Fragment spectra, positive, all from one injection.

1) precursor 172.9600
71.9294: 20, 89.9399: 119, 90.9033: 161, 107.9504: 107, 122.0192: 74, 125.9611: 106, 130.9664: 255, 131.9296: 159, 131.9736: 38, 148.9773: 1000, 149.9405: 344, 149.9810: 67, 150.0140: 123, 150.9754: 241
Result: Likely inorganic or metal-containing ion. Estimated probability 0.80. RT = 337 s

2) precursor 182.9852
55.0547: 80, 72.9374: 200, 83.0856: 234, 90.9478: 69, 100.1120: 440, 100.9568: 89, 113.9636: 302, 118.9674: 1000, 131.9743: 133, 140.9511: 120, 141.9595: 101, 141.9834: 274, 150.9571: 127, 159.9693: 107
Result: Likely inorganic or metal-containing ion. Estimated probability 0.80. RT = 356 s

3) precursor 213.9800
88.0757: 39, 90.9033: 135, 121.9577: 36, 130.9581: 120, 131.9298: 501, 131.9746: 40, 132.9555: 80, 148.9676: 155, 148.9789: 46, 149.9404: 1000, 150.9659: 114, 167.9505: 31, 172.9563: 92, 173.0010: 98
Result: Likely inorganic or metal-containing ion. Estimated probability 0.80. RT = 342 s

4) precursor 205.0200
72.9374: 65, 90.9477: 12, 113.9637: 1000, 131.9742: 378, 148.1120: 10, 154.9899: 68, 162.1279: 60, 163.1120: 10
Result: Likely inorganic or metal-containing ion. Estimated probability 0.80. RT = 355 s

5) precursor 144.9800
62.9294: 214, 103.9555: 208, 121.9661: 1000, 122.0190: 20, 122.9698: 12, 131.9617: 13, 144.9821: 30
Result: Likely inorganic or metal-containing ion. This scan alone may not settle the call. Estimated probability 0.78. RT = 364 s

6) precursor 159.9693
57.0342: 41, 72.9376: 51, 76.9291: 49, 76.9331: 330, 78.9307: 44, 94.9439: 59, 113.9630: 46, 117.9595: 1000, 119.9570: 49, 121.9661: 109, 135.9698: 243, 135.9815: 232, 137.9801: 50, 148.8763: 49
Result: Likely inorganic or metal-containing ion. Estimated probability 0.80. RT = 358 s

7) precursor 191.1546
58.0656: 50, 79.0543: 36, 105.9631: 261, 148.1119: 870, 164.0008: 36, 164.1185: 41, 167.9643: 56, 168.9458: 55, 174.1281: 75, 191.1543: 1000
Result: Ion C12H19N2+, likely [M+H]+ of C12H18N2; structure open. Estimated probability 0.88. RT = 343 s.
Peak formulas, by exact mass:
- m/z 58.0656 C3H8N+
- m/z 79.0543 C6H7+
- m/z 148.1119 C10H14N+ (loss of C2H5N)
- m/z 174.1281 C12H16N+ (loss of NH3)
- m/z 191.1543 C12H19N2+ precursor

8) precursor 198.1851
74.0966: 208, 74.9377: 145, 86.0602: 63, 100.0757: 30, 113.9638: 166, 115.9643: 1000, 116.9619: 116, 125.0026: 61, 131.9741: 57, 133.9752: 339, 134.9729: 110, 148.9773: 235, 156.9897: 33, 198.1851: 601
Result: Tentative composition C12H24NO+. This scan alone may not settle the call. Much of the strong signal is not assigned to this ion. RT = 330 s

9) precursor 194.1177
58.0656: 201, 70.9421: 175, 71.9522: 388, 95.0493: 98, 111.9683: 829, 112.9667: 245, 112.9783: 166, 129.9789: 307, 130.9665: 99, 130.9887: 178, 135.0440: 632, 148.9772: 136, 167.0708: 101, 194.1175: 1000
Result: Ion C11H16NO2+, likely [M]+ of C11H16NO2; structure open. Much of the strong signal is not assigned to this ion. RT = 336 s

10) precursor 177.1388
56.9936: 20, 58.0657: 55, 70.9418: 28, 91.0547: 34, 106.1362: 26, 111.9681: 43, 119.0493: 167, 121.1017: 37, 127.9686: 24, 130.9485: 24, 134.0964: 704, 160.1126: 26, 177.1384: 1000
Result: Ion C11H17N2+, likely [M+H]+ of C11H16N2; structure open. Estimated probability 0.87. RT = 327 s.
Peak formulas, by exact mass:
- m/z 58.0657 C3H8N+
- m/z 91.0547 C7H7+ (loss of C4H10N2)
- m/z 121.1017 C9H13+ (loss of C2H4N2)
- m/z 134.0964 C9H12N+ (loss of C2H5N)
- m/z 177.1384 C11H17N2+ precursor
Ranked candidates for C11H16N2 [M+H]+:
- 1-(3-Methylphenyl)piperazine, Cc1cccc(N2CCNCC2)c1 0.20
- 1-(4-methylphenyl)piperazine, Cc1ccc(N2CCNCC2)cc1 0.05
- Ortho-Methylphenylpiperazine, Cc1ccccc1N1CCNCC1 0.03
- 1-methyl-3-phenylpiperazine, CN1CCNC(c2ccccc2)C1 0.03
- not listed 0.69

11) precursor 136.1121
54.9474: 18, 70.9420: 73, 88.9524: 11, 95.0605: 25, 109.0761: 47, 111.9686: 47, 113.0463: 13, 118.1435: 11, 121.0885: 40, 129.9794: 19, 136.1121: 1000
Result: The ion is C9H14N+. RT = 362 s

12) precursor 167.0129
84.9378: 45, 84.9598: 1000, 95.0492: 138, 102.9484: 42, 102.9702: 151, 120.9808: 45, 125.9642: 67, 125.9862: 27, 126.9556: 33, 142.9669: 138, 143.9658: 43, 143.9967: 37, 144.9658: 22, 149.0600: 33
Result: Likely inorganic or metal-containing ion. Estimated probability 0.80. RT = 337 s

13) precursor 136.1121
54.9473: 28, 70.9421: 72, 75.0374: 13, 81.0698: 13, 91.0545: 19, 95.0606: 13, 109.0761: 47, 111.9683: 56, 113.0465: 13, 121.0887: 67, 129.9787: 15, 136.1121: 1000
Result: The ion is C9H14N+. RT = 341 s

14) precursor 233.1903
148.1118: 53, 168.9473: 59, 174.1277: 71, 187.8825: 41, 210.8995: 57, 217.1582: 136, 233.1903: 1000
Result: The ion is C16H25O+. This scan alone may not settle the call. RT = 350 s

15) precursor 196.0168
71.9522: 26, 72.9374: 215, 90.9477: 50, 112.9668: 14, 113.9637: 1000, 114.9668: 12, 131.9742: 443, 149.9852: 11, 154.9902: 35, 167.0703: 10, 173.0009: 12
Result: Likely inorganic or metal-containing ion. Estimated probability 0.80. RT = 335 s

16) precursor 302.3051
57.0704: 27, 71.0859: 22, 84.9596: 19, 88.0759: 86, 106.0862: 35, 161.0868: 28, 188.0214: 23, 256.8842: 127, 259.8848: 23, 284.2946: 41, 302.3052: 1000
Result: The ion is C18H40NO2+. RT = 343 s

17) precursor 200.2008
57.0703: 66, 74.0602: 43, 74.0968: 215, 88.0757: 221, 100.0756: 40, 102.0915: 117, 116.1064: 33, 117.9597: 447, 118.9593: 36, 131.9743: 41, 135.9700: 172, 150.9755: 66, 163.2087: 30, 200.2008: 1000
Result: Ion C12H26NO+, likely [M+H]+ of C12H25NO; structure open. RT = 359 s

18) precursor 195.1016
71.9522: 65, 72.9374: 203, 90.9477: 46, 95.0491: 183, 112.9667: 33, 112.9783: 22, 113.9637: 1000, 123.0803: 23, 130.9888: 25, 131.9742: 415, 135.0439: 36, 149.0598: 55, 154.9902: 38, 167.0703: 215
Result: Ion C11H15O3+, likely [M+H]+ of C11H14O3; structure open. Much of the strong signal is not assigned to this ion. RT = 332 s

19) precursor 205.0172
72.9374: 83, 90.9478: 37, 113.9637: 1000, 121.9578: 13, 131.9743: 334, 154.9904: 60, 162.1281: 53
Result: Likely inorganic or metal-containing ion. Estimated probability 0.80. RT = 366 s

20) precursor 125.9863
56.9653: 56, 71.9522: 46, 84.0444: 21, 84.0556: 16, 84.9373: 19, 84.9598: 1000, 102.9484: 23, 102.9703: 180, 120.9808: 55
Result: Probably not a sample metabolite as such: calcium adduct ion, CaC3H4NO2+. Estimated probability 0.65. RT = 326 s

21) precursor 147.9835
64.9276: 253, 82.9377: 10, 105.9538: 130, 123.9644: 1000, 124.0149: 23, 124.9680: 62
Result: Likely inorganic or metal-containing ion. Estimated probability 0.80. RT = 347 s

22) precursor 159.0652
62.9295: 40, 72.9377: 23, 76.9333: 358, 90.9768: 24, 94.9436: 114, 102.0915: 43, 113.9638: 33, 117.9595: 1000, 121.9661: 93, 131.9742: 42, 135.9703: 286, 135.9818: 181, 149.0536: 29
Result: Likely inorganic or metal-containing ion. Estimated probability 0.80. RT = 332 s

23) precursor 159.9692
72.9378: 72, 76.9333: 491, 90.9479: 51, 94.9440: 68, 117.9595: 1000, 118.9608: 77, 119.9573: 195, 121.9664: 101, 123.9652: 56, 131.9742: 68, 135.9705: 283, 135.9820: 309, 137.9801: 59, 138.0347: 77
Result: Likely inorganic or metal-containing ion. Estimated probability 0.80. RT = 334 s

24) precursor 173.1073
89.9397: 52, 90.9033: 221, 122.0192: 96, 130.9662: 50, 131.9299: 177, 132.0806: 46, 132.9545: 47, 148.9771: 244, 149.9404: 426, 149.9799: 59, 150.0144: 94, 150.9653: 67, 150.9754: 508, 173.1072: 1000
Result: Likely inorganic or metal-containing ion. Estimated probability 0.80. RT = 365 s

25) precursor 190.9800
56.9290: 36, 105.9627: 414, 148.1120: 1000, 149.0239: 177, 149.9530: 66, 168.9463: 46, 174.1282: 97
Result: Likely inorganic or metal-containing ion. This scan alone may not settle the call. Estimated probability 0.71. RT = 344 s

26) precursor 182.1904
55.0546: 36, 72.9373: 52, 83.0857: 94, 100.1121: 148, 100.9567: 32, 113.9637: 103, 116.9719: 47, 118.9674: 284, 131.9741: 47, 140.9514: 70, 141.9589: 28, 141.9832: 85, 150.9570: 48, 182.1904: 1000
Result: The ion is C12H24N+. RT = 332 s

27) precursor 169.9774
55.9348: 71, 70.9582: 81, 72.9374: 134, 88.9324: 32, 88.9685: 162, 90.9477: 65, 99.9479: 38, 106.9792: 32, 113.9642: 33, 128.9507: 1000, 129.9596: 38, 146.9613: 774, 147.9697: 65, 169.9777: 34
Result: Likely inorganic or metal-containing ion. Estimated probability 0.80. RT = 347 s

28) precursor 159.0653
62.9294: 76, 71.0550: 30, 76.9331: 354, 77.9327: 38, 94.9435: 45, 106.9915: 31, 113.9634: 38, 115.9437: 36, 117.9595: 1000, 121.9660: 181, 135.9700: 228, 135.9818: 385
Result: Likely inorganic or metal-containing ion. Estimated probability 0.80. RT = 367 s

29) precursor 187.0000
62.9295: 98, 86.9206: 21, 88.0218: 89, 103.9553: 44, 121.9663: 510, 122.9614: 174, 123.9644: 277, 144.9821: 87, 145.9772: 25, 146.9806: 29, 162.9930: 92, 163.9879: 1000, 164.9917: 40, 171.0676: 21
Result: Likely inorganic or metal-containing ion. Estimated probability 0.80. RT = 339 s

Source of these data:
Mass spectrometer: Q Exactive
Method: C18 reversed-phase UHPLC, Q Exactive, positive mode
Run type: blank
Study: SEED - Rat Cecum
Tags: SEED, CMI, rat, cecum
MassIVE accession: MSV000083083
